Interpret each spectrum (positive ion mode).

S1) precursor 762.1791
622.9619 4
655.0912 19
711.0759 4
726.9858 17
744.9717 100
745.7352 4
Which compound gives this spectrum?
Reads as siloxane background ion. This scan alone may not settle the call. Estimated probability 0.93. tR 14.7 min.

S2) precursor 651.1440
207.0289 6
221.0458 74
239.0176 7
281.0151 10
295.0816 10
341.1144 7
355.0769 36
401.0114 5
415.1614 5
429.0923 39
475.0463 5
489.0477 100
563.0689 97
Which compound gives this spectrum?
Reads as siloxane background ion. This scan alone may not settle the call. Estimated probability 0.93. tR 17.3 min.

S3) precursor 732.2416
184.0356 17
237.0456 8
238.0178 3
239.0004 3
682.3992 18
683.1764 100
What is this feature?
Formula candidates: C40H39NNaO11+, score 0.09. tR 18.6 min.

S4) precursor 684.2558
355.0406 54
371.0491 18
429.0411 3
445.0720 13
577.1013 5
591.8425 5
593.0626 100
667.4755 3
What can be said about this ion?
Reads as siloxane background ion. This scan alone may not settle the call. Estimated probability 0.93. tR 16.5 min.

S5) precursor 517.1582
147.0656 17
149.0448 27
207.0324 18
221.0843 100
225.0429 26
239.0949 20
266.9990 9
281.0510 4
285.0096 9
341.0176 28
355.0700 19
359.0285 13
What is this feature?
Reads as siloxane background ion. Estimated probability 0.95. tR 15.4 min.

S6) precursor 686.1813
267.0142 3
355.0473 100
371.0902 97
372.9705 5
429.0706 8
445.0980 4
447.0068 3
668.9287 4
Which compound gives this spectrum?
Reads as siloxane background ion. This scan alone may not settle the call. Estimated probability 0.93. tR 16.0 min.

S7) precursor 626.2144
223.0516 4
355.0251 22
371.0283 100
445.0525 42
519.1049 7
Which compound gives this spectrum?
Reads as siloxane background ion. This scan alone may not settle the call. Estimated probability 0.93. tR 16.2 min.

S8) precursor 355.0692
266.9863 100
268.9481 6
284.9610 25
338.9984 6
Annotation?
Reads as inorganic or metal-containing ion. Estimated probability 0.65. tR 17.0 min.

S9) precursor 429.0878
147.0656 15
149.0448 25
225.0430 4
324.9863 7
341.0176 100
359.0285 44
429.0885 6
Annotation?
Reads as siloxane background ion. Estimated probability 0.95. tR 15.1 min.

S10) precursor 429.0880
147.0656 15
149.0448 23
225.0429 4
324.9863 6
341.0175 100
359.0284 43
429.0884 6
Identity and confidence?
Reads as siloxane background ion. Estimated probability 0.95. tR 17.1 min.

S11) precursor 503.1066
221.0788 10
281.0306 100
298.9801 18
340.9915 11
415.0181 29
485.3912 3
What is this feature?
Reads as siloxane background ion. This scan alone may not settle the call. Estimated probability 0.93. tR 17.1 min.

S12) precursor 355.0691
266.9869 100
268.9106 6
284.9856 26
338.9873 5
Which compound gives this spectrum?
Reads as inorganic or metal-containing ion. Estimated probability 0.65. tR 15.1 min.

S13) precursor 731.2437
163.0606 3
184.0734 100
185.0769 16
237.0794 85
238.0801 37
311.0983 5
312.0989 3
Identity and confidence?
Formula candidates: C38H39N2O13+, score 0.08. tR 18.4 min.

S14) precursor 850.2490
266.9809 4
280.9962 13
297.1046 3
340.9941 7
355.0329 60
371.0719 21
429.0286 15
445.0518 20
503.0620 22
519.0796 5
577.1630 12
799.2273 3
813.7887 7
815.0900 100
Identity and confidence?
Reads as siloxane background ion. This scan alone may not settle the call. Estimated probability 0.93. tR 15.8 min.

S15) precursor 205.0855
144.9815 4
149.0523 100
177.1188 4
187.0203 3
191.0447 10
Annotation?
Tentative composition C12H13O3+. This scan alone may not settle the call. Some main peaks are unassigned, so the spectrum may be mixed. tR 14.3 min.

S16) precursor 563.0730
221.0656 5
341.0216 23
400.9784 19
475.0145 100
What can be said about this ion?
Reads as siloxane background ion. This scan alone may not settle the call. Estimated probability 0.93. tR 17.2 min.

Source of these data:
Sample origin: Homo sapiens
Sample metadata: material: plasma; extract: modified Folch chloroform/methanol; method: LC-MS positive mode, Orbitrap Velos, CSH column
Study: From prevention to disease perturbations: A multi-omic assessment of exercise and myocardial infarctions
